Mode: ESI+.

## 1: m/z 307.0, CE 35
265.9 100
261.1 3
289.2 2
Likely inorganic or metal-containing ion. Confidence 0.65. Retention time: 16.2 min.

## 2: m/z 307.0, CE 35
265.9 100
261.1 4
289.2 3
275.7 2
Likely inorganic or metal-containing ion. Confidence 0.65. Retention time: 16.4 min.

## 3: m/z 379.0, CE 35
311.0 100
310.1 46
Likely inorganic or metal-containing ion. This scan alone may not settle the call. Confidence 0.78. Retention time: 16.2 min.

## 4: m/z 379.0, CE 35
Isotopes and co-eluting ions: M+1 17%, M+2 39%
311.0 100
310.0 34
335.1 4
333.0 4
Likely inorganic or metal-containing ion. This scan alone may not settle the call. Confidence 0.78. Retention time: 16.3 min.

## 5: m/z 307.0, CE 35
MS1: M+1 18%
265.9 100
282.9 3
Likely inorganic or metal-containing ion. Confidence 0.65. Retention time: 16.2 min.

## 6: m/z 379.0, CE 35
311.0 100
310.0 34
Likely inorganic or metal-containing ion. This scan alone may not settle the call. Confidence 0.78. Retention time: 16.3 min.

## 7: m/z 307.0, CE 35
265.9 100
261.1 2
Likely inorganic or metal-containing ion. This scan alone may not settle the call. Confidence 0.78. Retention time: 16.2 min.

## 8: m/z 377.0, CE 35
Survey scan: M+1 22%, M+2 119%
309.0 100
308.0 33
Likely inorganic or metal-containing ion. This scan alone may not settle the call. Confidence 0.78. Retention time: 16.1 min.

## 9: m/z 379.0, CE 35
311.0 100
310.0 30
Likely inorganic or metal-containing ion. This scan alone may not settle the call. Confidence 0.78. Retention time: 16.2 min.

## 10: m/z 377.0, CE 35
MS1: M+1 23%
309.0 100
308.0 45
Likely inorganic or metal-containing ion. This scan alone may not settle the call. Confidence 0.78. Retention time: 16.1 min.

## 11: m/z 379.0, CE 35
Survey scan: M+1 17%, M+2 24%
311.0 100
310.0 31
Likely inorganic or metal-containing ion. This scan alone may not settle the call. Confidence 0.78. Retention time: 16.3 min.

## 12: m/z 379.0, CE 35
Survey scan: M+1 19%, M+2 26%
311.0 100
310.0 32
Likely inorganic or metal-containing ion. This scan alone may not settle the call. Confidence 0.78. Retention time: 16.1 min.

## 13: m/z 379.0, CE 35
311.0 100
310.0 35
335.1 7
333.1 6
Likely inorganic or metal-containing ion. Confidence 0.65. Retention time: 16.3 min.

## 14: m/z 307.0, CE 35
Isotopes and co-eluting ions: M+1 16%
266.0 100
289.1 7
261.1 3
Likely inorganic or metal-containing ion. This scan alone may not settle the call. Confidence 0.78. Retention time: 16.1 min.

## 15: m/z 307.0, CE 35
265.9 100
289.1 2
Likely inorganic or metal-containing ion. This scan alone may not settle the call. Confidence 0.78. Retention time: 16.1 min.

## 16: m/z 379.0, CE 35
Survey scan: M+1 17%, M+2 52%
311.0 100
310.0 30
Likely inorganic or metal-containing ion. This scan alone may not settle the call. Confidence 0.78. Retention time: 16.1 min.

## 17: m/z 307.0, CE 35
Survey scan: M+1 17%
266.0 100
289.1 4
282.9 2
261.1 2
Likely inorganic or metal-containing ion. Confidence 0.65. Retention time: 16.1 min.

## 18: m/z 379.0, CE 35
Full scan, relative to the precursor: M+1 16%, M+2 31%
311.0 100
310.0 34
Likely inorganic or metal-containing ion. This scan alone may not settle the call. Confidence 0.78. Retention time: 16.2 min.

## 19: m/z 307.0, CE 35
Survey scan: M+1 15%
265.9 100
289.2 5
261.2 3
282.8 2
Likely inorganic or metal-containing ion. Confidence 0.65. Retention time: 16.1 min.

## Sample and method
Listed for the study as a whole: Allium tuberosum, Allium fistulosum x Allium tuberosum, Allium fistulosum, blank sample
Instrument: LTQ-FT (Thermo Fisher Scientific)
Run details: organism: Allium fistulosum; tissue: leaf; cultivar: Nissatonegi
Study: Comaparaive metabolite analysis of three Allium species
